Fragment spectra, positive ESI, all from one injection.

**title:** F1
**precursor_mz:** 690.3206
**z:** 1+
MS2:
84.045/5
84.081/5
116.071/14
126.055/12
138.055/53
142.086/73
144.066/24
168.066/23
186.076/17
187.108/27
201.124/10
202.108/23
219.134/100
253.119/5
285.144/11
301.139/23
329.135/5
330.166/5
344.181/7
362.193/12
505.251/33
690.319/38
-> Small ions: 168.066 C8H10NO3+, 144.066 C6H10NO3+, 142.086 C7H12NO2+, 138.055 C7H8NO2+, 126.055 C6H8NO2+, 116.071 C5H10NO2+. Formula: undetermined. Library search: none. tR 209 s.

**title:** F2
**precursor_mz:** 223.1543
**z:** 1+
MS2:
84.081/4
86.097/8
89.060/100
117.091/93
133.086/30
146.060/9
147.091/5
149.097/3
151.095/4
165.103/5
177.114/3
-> [M+H]+ of C10H22O5; best candidate, uncertain: 3,6,9,12-Tetraoxatetradecan-1-ol, CCOCCOCCOCCOCCO. Class: Organooxygen compounds. tR 213 s.
Candidates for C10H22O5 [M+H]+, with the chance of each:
0.56 3,6,9,12-Tetraoxatetradecan-1-ol, CCOCCOCCOCCOCCO
0.44 something else
Peak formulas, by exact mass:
m/z 89.060 C4H9O2+
m/z 117.091 C6H13O2+
m/z 133.086 C6H13O3+ (loss of C4H10O2)

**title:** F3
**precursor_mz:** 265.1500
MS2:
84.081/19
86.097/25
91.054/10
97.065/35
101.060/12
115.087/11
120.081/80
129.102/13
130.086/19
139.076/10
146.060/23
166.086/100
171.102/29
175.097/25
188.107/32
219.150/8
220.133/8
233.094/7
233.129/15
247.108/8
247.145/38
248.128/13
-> Small ions: 130.086 C6H12NO2+, 129.102 C6H13N2O+, 120.081 C8H10N+, 115.087 C5H11N2O+, 86.097 C5H12N+, 84.081 C5H10N+. Formula: undetermined. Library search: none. tR 200 s.

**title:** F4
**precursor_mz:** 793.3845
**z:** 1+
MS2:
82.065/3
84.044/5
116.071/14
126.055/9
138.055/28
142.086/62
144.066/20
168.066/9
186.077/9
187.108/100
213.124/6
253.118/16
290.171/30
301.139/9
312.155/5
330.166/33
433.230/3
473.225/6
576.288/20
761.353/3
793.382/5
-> Likely formula C33H56N6O16 ([M+H]+, ion C33H57N6O16+). Class: Carboxylic acids and derivatives. tR 204 s.
Candidates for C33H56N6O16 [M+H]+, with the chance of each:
0.11 COC(=O)C(N)CCCC(NC(=O)CCC(NC(=O)C(C)NC(=O)C(C)OC1C(O)C(CO)OC(OC)C1NC(C)=O)C(=O)OC)C(=O)NC(C)C(=O)OC (in silico)
0.89 something else
Peak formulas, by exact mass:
m/z 84.044 C4H6NO+
m/z 116.071 C5H10NO2+
m/z 126.055 C6H8NO2+
m/z 138.055 C7H8NO2+
m/z 142.086 C7H12NO2+
m/z 144.066 C6H10NO3+
m/z 168.066 C8H10NO3+
m/z 187.108 C8H15N2O3+
m/z 213.124 C10H17N2O3+
m/z 253.118 C12H17N2O4+
m/z 290.171 C12H24N3O5+
m/z 301.139 C13H21N2O6+
m/z 312.155 C14H22N3O5+
m/z 330.166 C14H24N3O6+
m/z 793.382 C33H57N6O16+ (precursor)

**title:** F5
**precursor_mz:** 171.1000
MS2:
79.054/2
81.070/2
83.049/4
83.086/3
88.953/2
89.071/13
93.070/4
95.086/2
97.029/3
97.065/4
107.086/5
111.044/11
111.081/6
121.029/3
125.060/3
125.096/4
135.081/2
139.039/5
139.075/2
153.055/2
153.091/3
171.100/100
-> Ion formula probably C7H16NaO3+. This ion alone may not settle the call. tR 214 s.

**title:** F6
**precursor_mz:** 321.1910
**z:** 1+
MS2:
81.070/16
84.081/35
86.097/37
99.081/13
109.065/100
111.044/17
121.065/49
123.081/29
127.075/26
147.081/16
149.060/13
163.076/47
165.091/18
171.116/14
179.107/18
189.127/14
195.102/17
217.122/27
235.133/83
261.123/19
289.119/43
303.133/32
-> Small ions: 127.075 C7H11O2+, 121.065 C8H9O+, 111.044 C6H7O2+, 109.065 C7H9O+, 99.081 C6H11O+, 86.097 C5H12N+, 84.081 C5H10N+, 81.070 C6H9+. Formula: undetermined. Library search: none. tR 210 s.

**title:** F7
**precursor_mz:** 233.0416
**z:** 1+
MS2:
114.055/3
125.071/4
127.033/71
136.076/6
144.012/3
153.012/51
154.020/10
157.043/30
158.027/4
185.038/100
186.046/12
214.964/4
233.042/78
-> Losses from the precursor: CH4S to 185.038. Tentative formulas, best first: C8H13N2O2S2+, score 0.52. Top candidate: [M+H]+ of C8H12N2O2S2. Assuming C8H13N2O2S2+: assigned ions: 185.038 C7H9N2O2S+, 157.043 C6H9N2OS+, 153.012 C6H5N2OS+, 136.076 C8H10NO+, 127.033 C5H7N2S+, 125.071 C6H9N2O+. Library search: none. tR 211 s.

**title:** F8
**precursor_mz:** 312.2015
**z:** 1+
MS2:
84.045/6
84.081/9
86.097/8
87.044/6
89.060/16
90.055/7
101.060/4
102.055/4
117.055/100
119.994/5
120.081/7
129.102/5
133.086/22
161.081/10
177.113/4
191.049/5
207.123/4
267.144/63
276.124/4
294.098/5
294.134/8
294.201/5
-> Likely formula C13H26O7 ([M+NH4]+, ion C13H30NO7+). tR 200 s.
Peak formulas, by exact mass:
m/z 87.044 C4H7O2+
m/z 89.060 C4H9O2+
m/z 117.055 C5H9O3+
m/z 133.086 C6H13O3+
m/z 161.081 C7H13O4+
m/z 207.123 C9H19O5+
m/z 267.144 C11H23O7+ (loss of C2H7N)

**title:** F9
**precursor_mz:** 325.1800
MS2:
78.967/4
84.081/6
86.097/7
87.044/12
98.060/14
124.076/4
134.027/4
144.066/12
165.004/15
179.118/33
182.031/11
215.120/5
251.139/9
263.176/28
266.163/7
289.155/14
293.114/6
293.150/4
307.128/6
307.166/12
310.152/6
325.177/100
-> Small ions: 124.076 C7H10NO+, 98.060 C5H8NO+, 87.044 C4H7O2+, 86.097 C5H12N+, 84.081 C5H10N+. Formula: undetermined. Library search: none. tR 210 s.

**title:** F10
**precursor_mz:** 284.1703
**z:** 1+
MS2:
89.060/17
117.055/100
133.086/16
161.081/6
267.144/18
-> [M+NH4]+ of C11H22O7; best candidate, uncertain: COC(=O)COCCOCCOCCOCCO. Class: Carboxylic acids and derivatives. tR 199 s.
Candidates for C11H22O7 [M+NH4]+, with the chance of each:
0.69 COC(=O)COCCOCCOCCOCCO
0.31 something else
Peak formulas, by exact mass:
m/z 89.060 C4H9O2+
m/z 117.055 C5H9O3+
m/z 133.086 C6H13O3+
m/z 267.144 C11H23O7+ (loss of NH3)

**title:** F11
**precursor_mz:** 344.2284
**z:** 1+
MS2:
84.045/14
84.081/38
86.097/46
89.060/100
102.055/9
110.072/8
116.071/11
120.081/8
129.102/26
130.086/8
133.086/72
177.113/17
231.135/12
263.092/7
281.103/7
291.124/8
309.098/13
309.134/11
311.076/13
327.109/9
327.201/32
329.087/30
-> Ion formula probably C14H34NO8+. tR 200 s.
Peak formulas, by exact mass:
m/z 89.060 C4H9O2+
m/z 133.086 C6H13O3+
m/z 177.113 C8H17O4+
m/z 327.201 C14H31O8+ (loss of NH3)

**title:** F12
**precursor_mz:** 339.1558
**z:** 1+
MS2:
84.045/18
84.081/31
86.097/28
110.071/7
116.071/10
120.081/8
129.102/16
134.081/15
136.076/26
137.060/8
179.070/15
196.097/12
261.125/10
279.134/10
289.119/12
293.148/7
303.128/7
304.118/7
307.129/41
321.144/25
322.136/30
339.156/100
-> Likely formula C16H22N2O6 ([M+H]+, ion C16H23N2O6+). Class: Carboxylic acids and derivatives. tR 206 s.
Peak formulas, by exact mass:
m/z 84.045 C4H6NO+
m/z 84.081 C5H10N+
m/z 86.097 C5H12N+
m/z 116.071 C5H10NO2+
m/z 120.081 C8H10N+
m/z 129.102 C6H13N2O+
m/z 134.081 C5H12NO3+
m/z 136.076 C8H10NO+
m/z 137.060 C8H9O2+
m/z 179.070 C10H11O3+
m/z 196.097 C10H14NO3+
m/z 279.134 C14H19N2O4+ (loss of C2H4O2)
m/z 289.119 C15H17N2O4+ (loss of CH6O2)
m/z 304.118 C16H18NO5+ (loss of H2O + NH3)
m/z 307.129 C15H19N2O5+ (loss of CH4O)
m/z 321.144 C16H21N2O5+ (loss of H2O)
m/z 339.156 C16H23N2O6+ (precursor)

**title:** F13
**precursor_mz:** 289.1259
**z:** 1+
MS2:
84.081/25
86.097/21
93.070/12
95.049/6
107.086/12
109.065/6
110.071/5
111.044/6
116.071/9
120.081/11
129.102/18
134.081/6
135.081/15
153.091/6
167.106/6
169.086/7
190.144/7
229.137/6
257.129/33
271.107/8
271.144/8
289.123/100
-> Small ions: 153.091 C9H13O2+, 135.081 C9H11O+, 134.081 C5H12NO3+, 129.102 C6H13N2O+, 120.081 C8H10N+, 116.071 C5H10NO2+, 111.044 C6H7O2+, 110.071 C5H8N3+, 109.065 C7H9O+, 107.086 C8H11+, 95.049 C6H7O+, 93.070 C7H9+, 86.097 C5H12N+, 84.081 C5H10N+. Formula: undetermined. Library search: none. tR 204 s.

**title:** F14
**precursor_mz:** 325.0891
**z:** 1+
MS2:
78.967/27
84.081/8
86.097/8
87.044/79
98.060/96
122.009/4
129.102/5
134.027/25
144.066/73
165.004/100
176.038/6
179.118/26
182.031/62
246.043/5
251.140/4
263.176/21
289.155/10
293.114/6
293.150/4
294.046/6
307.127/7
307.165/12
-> Ion formula probably C11H21N2O5S2+. tR 208 s.
Peak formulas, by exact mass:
m/z 78.967 CH3S2+
m/z 84.081 C5H10N+
m/z 86.097 C5H12N+
m/z 87.044 C4H7O2+
m/z 98.060 C5H8NO+
m/z 122.009 C3H8NS2+
m/z 129.102 C6H13N2O+
m/z 134.027 C4H8NO2S+
m/z 144.066 C6H10NO3+
m/z 165.004 C5H9O2S2+
m/z 176.038 C6H10NO3S+
m/z 179.118 C10H15N2O+
m/z 182.031 C5H12NO2S2+
m/z 246.043 C9H12NO5S+ (loss of C2H9NS)
m/z 294.046 C10H16NO5S2+ (loss of CH5N)

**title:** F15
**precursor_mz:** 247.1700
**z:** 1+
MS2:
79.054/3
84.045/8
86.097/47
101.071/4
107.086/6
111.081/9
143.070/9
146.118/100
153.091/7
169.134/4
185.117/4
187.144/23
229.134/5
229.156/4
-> Small ions: 111.081 C7H11O+, 107.086 C8H11+, 86.097 C5H12N+. Formula: undetermined. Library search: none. tR 212 s.

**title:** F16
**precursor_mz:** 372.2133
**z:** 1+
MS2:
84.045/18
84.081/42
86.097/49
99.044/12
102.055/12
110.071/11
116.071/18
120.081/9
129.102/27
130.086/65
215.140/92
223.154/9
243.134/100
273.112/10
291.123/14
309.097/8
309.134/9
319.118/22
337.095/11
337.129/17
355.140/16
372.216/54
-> Small ions: 130.086 C6H12NO2+, 129.102 C6H13N2O+, 120.081 C8H10N+, 116.071 C5H10NO2+, 110.071 C5H8N3+, 102.055 C4H8NO2+, 99.044 C5H7O2+, 86.097 C5H12N+, 84.081 C5H10N+, 84.045 C4H6NO+. Tentative formulas, best first: C17H30N3O6+, score 0.33. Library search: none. tR 207 s.

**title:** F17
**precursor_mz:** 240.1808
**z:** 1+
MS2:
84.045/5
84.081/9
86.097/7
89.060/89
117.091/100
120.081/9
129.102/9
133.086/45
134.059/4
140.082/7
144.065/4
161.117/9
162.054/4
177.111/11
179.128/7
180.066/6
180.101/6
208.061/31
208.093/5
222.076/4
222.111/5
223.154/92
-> [M+NH4]+ of C10H22O5; best candidate, uncertain: 3,6,9,12-Tetraoxatetradecan-1-ol, CCOCCOCCOCCOCCO. Class: Organooxygen compounds. tR 213 s.
Candidates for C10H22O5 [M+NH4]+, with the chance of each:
0.66 3,6,9,12-Tetraoxatetradecan-1-ol, CCOCCOCCOCCOCCO
0.34 something else
Peak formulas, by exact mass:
m/z 89.060 C4H9O2+
m/z 117.091 C6H13O2+
m/z 161.117 C8H17O3+ (loss of C2H9NO2)
m/z 177.111 C8H17O4+ (loss of C2H9NO)
m/z 179.128 C8H19O4+ (loss of C2H7NO)
m/z 223.154 C10H23O5+ (loss of NH3)

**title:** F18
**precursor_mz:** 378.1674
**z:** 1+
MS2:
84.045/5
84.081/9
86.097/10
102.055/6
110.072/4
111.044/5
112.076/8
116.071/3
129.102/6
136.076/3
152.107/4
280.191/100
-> Losses from the precursor: H3PO4 to 280.191. Small ions: 129.102 C6H13N2O+, 112.076 C6H10NO+, 102.055 C4H8NO2+, 86.097 C5H12N+, 84.081 C5H10N+, 84.045 C4H6NO+. Formula: undetermined. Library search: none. tR 205 s.

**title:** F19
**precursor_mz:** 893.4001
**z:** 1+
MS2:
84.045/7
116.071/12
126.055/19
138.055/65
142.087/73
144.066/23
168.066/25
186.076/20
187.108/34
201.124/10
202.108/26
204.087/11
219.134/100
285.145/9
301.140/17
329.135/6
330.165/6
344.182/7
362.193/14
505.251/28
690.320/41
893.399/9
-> Losses from the precursor: C8H13NO5 to 690.320. Small ions: 168.066 C8H10NO3+, 144.066 C6H10NO3+, 142.087 C7H12NO2+, 138.055 C7H8NO2+, 126.055 C6H8NO2+, 116.071 C5H10NO2+, 84.045 C4H6NO+. Formula: undetermined. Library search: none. tR 203 s.

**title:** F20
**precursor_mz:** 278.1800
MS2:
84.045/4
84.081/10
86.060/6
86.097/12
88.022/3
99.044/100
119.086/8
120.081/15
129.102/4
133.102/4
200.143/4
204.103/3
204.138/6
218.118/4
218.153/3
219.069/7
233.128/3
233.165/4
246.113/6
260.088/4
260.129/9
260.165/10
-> Small ions: 86.097 C5H12N+, 86.060 C4H8NO+, 84.081 C5H10N+. Formula: undetermined. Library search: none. tR 199 s.

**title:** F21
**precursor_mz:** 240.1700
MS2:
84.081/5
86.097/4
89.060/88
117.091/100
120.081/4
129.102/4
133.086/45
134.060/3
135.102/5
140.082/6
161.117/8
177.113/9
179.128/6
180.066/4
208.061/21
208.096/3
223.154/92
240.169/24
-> Ion formula probably C12H22N3O2+. tR 213 s.
Peak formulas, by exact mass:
m/z 84.081 C5H10N+
m/z 117.091 C6H13O2+
m/z 129.102 C6H13N2O+
m/z 140.082 C6H10N3O+
m/z 240.169 C12H22N3O2+ (precursor)

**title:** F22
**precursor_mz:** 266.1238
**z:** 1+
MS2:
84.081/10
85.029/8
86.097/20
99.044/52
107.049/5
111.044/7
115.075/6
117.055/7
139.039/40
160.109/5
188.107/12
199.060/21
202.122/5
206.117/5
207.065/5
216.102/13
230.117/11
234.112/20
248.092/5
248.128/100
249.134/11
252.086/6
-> Ion formula probably C10H20NO7+. tR 208 s.

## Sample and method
Source given for the study: environmental samples
Mass spectrometer: Q Exactive
Sample: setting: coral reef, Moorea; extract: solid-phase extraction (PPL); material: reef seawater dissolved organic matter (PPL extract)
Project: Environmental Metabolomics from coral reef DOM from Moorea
